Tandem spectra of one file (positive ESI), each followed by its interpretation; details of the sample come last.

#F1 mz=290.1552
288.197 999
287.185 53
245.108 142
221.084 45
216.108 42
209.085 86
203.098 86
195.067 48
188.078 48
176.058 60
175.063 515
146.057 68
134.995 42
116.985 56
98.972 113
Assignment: Probably not a sample metabolite as such: calcium adduct ion, CaC13H29NOCl+. Eluted at 5.3 min.

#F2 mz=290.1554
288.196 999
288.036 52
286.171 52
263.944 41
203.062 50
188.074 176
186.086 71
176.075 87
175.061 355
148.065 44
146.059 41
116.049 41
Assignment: Probably not a sample metabolite as such: calcium adduct ion, CaC13H29NOCl+. Eluted at 5.3 min.

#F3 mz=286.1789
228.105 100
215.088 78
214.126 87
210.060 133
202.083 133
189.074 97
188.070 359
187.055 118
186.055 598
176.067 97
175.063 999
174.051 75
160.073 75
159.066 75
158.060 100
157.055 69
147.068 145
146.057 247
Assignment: Probably not a sample metabolite as such: calcium adduct ion, CaC15H29NNa+. Eluted at 5.4 min.

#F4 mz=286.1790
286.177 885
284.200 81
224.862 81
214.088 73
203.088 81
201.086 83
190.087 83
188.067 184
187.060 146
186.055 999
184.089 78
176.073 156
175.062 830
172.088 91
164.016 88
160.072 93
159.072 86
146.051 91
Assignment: Likely formula C18H23NO2 ([M+H]+, ion C18H24NO2+). Eluted at 5.4 min.
Candidates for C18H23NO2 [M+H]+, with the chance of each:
- 1-hydroxy-2-(non-1-en-1-yl)quinolin-4-one, CCCCCCCC=Cc1cc(=O)c2ccccc2n1O, p=0.30
- CCCCCCCC=Cc1[nH]c2ccccc2c(=O)c1O (in silico), p=0.07
- other, p=0.63

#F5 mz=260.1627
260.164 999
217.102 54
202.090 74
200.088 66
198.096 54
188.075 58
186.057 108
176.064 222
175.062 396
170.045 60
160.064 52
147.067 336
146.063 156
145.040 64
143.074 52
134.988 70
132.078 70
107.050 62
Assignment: Likely 2-heptyl-3-hydroxy-4(1H)-Quinolone, CCCCCCCc1nc2ccccc2c(O)c1O (C16H21NO2, [M+H]+). Eluted at 5.5 min.

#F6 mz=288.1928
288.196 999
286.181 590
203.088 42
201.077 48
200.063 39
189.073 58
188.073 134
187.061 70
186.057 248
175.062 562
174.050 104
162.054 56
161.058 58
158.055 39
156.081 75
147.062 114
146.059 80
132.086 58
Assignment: Fragments: 162.054 C9H8NO2+, 156.081 C11H10N+, 146.059 C9H8NO+. Tentative composition C18H26NO2+. Eluted at 5.5 min.

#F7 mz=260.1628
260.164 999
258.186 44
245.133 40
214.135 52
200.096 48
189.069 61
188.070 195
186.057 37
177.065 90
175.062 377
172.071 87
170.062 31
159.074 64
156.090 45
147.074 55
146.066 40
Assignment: Tentatively 2-heptyl-3-hydroxy-4(1H)-Quinolone, CCCCCCCc1nc2ccccc2c(O)c1O or a related isomer (C16H21NO2, [M+H]+). Eluted at 5.6 min.
Candidates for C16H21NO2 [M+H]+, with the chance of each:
- 2-heptyl-3-hydroxy-4(1H)-Quinolone, CCCCCCCc1nc2ccccc2c(O)c1O, p=0.38
- other, p=0.62

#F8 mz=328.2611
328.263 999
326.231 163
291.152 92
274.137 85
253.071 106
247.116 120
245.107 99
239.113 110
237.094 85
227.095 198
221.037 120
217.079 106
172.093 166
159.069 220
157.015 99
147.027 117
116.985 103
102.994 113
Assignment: Tentative composition C22H34NO+. A better scan would help confirm this. Much of the strong signal is not assigned to this ion. Eluted at 5.6 min.

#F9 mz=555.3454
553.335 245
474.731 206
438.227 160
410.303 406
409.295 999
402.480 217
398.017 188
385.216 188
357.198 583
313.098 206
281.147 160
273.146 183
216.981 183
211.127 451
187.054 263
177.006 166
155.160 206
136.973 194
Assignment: Tentative composition C28H50NaO9+. The selected precursor is its M+2 isotope peak. Eluted at 5.7 min.

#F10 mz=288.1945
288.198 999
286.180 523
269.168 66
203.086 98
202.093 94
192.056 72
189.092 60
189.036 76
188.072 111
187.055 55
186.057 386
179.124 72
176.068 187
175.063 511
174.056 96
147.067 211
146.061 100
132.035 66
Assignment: The ion is C18H26NO2+. Eluted at 5.8 min.

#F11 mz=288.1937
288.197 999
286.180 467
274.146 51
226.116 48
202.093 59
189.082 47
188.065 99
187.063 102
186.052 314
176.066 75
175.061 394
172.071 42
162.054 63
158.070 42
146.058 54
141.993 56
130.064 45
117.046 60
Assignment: The ion is C18H26NO2+. Eluted at 5.8 min.

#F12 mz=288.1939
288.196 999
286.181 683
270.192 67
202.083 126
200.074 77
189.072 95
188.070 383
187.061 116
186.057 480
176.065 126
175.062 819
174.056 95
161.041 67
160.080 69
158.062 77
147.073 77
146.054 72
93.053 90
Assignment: Tentative composition C18H26NO2+. Eluted at 5.9 min.

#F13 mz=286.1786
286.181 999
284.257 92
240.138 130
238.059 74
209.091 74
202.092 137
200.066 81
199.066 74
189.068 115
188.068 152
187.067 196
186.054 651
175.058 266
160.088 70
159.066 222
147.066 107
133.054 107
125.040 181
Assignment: Tentative composition C18H24NO2+. A better scan would help confirm this. Eluted at 5.9 min.

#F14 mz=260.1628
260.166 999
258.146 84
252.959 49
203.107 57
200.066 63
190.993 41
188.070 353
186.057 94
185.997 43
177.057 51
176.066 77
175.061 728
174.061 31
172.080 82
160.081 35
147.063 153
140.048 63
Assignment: Tentative composition C16H22NO2+. A better scan would help confirm this. Eluted at 6.0 min.

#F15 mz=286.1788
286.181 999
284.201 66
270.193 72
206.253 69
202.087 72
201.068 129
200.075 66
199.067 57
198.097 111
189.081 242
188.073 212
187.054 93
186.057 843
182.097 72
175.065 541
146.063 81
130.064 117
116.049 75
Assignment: Tentative composition C18H24NO2+. A better scan would help confirm this. Eluted at 6.1 min.

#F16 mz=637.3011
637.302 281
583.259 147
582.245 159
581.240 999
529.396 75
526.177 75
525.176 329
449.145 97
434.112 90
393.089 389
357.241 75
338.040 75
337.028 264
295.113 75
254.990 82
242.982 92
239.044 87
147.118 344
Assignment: Tentative composition C23H46N6NaO13+. Eluted at 6.2 min.
Candidates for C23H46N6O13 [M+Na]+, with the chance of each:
- Neomycin, NCC1OC(OC2C(CO)OC(OC3C(O)C(N)CC(N)C3OC3OC(CN)C(O)C(O)C3N)C2O)C(N)C(O)C1O, p=0.21
- other, p=0.79

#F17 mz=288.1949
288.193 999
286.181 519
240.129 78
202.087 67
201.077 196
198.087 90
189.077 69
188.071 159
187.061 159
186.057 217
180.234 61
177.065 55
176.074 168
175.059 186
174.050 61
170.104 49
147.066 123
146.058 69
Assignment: Fragments: 188.071 C11H10NO2+, 146.058 C9H8NO+. The ion is C18H26NO2+. Eluted at 6.2 min.

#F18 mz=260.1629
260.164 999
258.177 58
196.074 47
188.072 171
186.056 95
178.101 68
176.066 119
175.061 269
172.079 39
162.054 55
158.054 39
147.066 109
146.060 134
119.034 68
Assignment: Likely formula C16H21NO2 ([M+H]+, ion C16H22NO2+). Eluted at 6.3 min.

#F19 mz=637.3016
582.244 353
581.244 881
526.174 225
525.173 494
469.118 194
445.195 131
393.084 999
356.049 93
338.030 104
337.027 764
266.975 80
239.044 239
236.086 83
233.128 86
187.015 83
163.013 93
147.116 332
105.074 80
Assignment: Tentative composition C33H51O8P2+. Eluted at 6.3 min.
Candidates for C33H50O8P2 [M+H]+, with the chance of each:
- CC(C)(C)c1ccc(OP2(=O)OCC3(CO2)COP(=O)(Oc2ccc(C(C)(C)C)cc2C(C)(C)C)OC3)c(C(C)(C)C)c1, p=0.47
- other, p=0.53

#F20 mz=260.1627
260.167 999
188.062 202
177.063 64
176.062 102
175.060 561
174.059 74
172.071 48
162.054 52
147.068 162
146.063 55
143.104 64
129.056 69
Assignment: Tentative composition C16H22NO2+. Eluted at 6.3 min.

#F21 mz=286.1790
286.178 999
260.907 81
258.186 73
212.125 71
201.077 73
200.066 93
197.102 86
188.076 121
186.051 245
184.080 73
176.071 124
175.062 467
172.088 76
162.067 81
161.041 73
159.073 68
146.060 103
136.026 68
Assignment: The ion is C18H24NO2+. A better scan would help confirm this. Eluted at 6.3 min.

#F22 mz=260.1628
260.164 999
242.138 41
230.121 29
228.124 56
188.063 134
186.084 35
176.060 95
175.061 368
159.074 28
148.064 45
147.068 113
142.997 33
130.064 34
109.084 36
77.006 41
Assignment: [M+H]+ of C16H21NO2; best candidate, uncertain: 2-heptyl-3-hydroxy-4(1H)-Quinolone, CCCCCCCc1nc2ccccc2c(O)c1O. Likely class: Quinolines and derivatives. Eluted at 6.4 min.
Candidates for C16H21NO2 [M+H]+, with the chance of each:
- 2-heptyl-3-hydroxy-4(1H)-Quinolone, CCCCCCCc1nc2ccccc2c(O)c1O, p=0.52
- other, p=0.48

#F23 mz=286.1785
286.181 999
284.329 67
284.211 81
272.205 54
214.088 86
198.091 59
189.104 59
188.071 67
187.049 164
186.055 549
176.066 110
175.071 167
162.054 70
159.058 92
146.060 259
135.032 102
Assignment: Tentative composition C18H24NO2+. A better scan would help confirm this. Eluted at 6.4 min.
Candidates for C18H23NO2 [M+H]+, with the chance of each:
- 1-hydroxy-2-(non-1-en-1-yl)quinolin-4-one, CCCCCCCC=Cc1cc(=O)c2ccccc2n1O, p=0.23
- CCCCCCCC=Cc1[nH]c2ccccc2c(=O)c1O (in silico), p=0.05
- other, p=0.72

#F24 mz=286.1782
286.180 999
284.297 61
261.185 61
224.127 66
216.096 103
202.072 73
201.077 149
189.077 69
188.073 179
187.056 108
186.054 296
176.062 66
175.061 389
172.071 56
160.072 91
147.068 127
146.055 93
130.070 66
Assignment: Tentative composition C18H24NO2+. A better scan would help confirm this. Eluted at 6.4 min.

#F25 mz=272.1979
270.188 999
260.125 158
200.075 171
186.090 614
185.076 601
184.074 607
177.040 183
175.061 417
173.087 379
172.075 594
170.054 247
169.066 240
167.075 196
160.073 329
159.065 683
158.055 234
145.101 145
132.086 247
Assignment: Probably not a sample metabolite as such: magnesium adduct ion, MgC13H27N3Na+. A better scan would help confirm this. Eluted at 6.5 min.

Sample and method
Species: Pseudomonas aeruginosa
Instrument: microTOF LC
Preparation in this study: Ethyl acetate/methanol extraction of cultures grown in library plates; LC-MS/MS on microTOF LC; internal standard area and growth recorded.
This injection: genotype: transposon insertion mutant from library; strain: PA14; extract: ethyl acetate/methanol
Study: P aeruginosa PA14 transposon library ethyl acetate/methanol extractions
Tags: proteomics
